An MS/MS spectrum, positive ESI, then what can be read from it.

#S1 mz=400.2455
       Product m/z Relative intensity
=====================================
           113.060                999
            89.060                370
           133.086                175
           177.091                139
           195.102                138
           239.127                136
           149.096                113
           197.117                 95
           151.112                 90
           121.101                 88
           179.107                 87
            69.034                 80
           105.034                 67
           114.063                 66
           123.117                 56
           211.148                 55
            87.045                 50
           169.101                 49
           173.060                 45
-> Fragments with one fitting formula: 123.117 C9H15+, 121.101 C9H13+, 113.060 C6H9O2+, 89.060 C4H9O2+, 69.034 C4H5O+. tR 912 s.

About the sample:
Organism: Theonella swinhoei
Acquired on: Q Exactive
Study design: Extracts of Theonella swinhoei (white chemotype) sponges from Israel and Japan were analysed by LC-MS to study production of theonellamide peptides. Runs cover whole sponge, separated cell fractions and different extraction or acquisition settings.
Preparation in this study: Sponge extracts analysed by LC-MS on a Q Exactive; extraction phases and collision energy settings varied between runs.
Data set: Theonella swinhoei (white chemotype)
Repository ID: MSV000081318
